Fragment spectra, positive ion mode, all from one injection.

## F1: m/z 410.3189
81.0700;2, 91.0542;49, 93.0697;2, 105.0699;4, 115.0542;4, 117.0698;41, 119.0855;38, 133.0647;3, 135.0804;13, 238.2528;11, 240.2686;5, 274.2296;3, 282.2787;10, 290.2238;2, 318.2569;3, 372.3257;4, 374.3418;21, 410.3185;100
Mass differences fit HCl to 374.3418. By mass alone: 135.0804 C9H11O+, 119.0855 C9H11+, 117.0698 C9H9+, 115.0542 C9H7+, 105.0699 C8H9+, 91.0542 C7H7+. Commonly read as 91.0542 (benzyl or tropylium), though other structures fit. Observed at 614 s.

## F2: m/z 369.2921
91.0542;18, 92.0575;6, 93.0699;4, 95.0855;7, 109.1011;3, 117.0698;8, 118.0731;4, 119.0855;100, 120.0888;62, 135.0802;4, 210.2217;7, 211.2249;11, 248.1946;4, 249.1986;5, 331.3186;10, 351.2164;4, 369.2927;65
By mass alone: 119.0855 C9H11+, 117.0698 C9H9+, 95.0855 C7H11+, 91.0542 C7H7+. Commonly read as 91.0542 (benzyl or tropylium), though other structures fit. Observed at 617 s.

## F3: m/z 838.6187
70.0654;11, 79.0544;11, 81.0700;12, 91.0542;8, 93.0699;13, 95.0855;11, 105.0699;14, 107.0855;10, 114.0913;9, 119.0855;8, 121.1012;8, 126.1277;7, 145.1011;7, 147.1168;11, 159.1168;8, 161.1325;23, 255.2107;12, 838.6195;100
By mass alone: 161.1325 C12H17+, 159.1168 C12H15+, 147.1168 C11H15+, 145.1011 C11H13+, 126.1277 C8H16N+, 121.1012 C9H13+, 119.0855 C9H11+, 114.0913 C6H12NO+, 107.0855 C8H11+, 105.0699 C8H9+, 95.0855 C7H11+, 93.0699 C7H9+, 91.0542 C7H7+, 81.0700 C6H9+, 79.0544 C6H7+, 70.0654 C4H8N+. Commonly read as 91.0542 (benzyl or tropylium), 70.0654 (proline immonium), though other structures fit. Observed at 619 s.

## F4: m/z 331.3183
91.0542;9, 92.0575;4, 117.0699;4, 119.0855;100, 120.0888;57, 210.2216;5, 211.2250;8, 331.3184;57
Ion formula probably C23H40N+. What was isolated is the M+1 isotope of that ion. Observed at 620 s.

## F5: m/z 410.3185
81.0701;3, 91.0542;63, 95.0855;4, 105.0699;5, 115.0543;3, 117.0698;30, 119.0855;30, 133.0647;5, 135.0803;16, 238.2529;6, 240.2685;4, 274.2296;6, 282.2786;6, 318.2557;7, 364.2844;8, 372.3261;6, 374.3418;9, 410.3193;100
Mass differences fit HCl to 374.3418. By mass alone: 135.0803 C9H11O+, 119.0855 C9H11+, 117.0698 C9H9+, 105.0699 C8H9+, 95.0855 C7H11+, 91.0542 C7H7+. Commonly read as 91.0542 (benzyl or tropylium), though other structures fit. Observed at 621 s.

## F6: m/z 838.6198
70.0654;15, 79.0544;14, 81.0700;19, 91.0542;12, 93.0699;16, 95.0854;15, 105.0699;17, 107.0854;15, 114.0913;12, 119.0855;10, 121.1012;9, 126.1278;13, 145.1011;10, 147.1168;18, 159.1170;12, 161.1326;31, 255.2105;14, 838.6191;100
By mass alone: 161.1326 C12H17+, 159.1170 C12H15+, 147.1168 C11H15+, 145.1011 C11H13+, 126.1278 C8H16N+, 121.1012 C9H13+, 119.0855 C9H11+, 114.0913 C6H12NO+, 107.0854 C8H11+, 105.0699 C8H9+, 95.0854 C7H11+, 93.0699 C7H9+, 91.0542 C7H7+, 81.0700 C6H9+, 79.0544 C6H7+, 70.0654 C4H8N+. Commonly read as 91.0542 (benzyl or tropylium), 70.0654 (proline immonium), though other structures fit. Observed at 623 s.

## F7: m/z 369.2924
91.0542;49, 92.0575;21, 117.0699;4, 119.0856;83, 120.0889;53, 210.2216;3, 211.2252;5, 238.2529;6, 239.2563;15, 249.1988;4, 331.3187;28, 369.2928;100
By mass alone: 119.0856 C9H11+, 91.0542 C7H7+. Commonly read as 91.0542 (benzyl or tropylium), though other structures fit. Observed at 625 s.

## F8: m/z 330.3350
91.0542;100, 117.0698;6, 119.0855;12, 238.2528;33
The ion is C20H44NO2+. This scan alone may not settle the call. Observed at 627 s.

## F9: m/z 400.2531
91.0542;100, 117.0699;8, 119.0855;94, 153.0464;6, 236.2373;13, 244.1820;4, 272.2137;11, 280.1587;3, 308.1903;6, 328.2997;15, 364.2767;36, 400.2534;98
C23H40Cl2N+; most likely C23H39Cl2N as [M+H]+. No structure assigned. Class: Benzene and substituted derivatives. Observed at 629 s.
Peak assignments: 91.0542 C7H7+; 117.0699 C9H9+; 119.0855 C9H11+; 153.0464 C9H10Cl+; 236.2373 C16H30N+; 244.1820 C14H27ClN+; 272.2137 C16H31ClN+; 308.1903 C16H32Cl2N+ loss of C7H8; 364.2767 C23H39ClN+ loss of HCl; 400.2534 precursor

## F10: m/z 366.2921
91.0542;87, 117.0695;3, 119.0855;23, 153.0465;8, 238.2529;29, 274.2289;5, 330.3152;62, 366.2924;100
C23H41ClN+; most likely C23H40ClN as [M+H]+. No structure assigned. Class: Benzene and substituted derivatives. Observed at 631 s.
Peak assignments: 91.0542 C7H7+; 119.0855 C9H11+; 153.0465 C9H10Cl+; 238.2529 C16H32N+; 274.2289 C16H33ClN+ loss of C7H8; 330.3152 C23H40N+ loss of HCl; 366.2924 precursor

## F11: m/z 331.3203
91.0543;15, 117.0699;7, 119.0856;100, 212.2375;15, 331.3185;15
Ranked ion formulas (unconfirmed): C20H43O3+ (score 0.60, explains 64%). If right, neutral C20H42O3, [M+H]+. By mass alone: 119.0856 C9H11+, 117.0699 C9H9+, 91.0543 C7H7+. Observed at 632 s.

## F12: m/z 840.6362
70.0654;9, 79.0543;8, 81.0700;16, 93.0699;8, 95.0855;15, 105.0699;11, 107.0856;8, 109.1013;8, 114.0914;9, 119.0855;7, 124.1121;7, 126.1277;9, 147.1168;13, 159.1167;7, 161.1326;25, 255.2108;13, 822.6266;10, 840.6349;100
Mass differences fit H2O to 822.6266. By mass alone: 161.1326 C12H17+, 159.1167 C12H15+, 147.1168 C11H15+, 126.1277 C8H16N+, 124.1121 C8H14N+, 119.0855 C9H11+, 114.0914 C6H12NO+, 109.1013 C8H13+, 107.0856 C8H11+, 105.0699 C8H9+, 95.0855 C7H11+, 93.0699 C7H9+, 81.0700 C6H9+, 79.0543 C6H7+, 70.0654 C4H8N+. Commonly read as 70.0654 (proline immonium), though other structures fit. Observed at 633 s.

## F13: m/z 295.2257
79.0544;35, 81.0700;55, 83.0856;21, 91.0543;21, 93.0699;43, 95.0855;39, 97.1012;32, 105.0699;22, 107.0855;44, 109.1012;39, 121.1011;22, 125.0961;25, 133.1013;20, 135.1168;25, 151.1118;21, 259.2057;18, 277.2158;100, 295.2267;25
A weak lead: FA 18:3;O, C18H30O3, [M+H]+. Observed at 634 s.
Peak assignments: 79.0544 C6H7+; 81.0700 C6H9+; 83.0856 C6H11+; 91.0543 C7H7+; 93.0699 C7H9+; 95.0855 C7H11+; 97.1012 C7H13+; 105.0699 C8H9+; 107.0855 C8H11+; 109.1012 C8H13+; 121.1011 C9H13+; 125.0961 C8H13O+; 133.1013 C10H13+; 135.1168 C10H15+; 151.1118 C10H15O+; 259.2057 C18H27O+ loss of 2 H2O; 277.2158 C18H29O2+ loss of H2O; 295.2267 precursor

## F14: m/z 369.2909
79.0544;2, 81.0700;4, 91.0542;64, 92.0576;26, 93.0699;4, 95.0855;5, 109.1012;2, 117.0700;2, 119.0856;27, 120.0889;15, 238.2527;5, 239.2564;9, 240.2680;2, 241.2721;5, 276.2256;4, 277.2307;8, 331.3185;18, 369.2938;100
By mass alone: 119.0856 C9H11+, 95.0855 C7H11+, 93.0699 C7H9+, 91.0542 C7H7+, 81.0700 C6H9+. Commonly read as 91.0542 (benzyl or tropylium), though other structures fit. Observed at 637 s.

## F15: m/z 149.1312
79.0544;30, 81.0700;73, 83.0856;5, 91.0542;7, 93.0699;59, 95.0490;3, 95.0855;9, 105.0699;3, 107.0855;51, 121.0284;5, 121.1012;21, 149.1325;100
Mass differences fit C2H4 to 121.1012, C3H6 to 107.0855, C4H8 to 93.0699. By mass alone: 121.1012 C9H13+, 107.0855 C8H11+, 95.0855 C7H11+, 93.0699 C7H9+, 91.0542 C7H7+, 83.0856 C6H11+, 81.0700 C6H9+, 79.0544 C6H7+. Observed at 637 s.

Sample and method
Species: Solanum lycopersicum
Mass spectrometer: Q Exactive
Extract: methanol-water (1:1)
Time: 48h
Material: Seedling
Method: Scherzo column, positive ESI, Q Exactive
Study: Tomato Endophyte Positive Mode
Tags: Tomato, Endophyte
Repository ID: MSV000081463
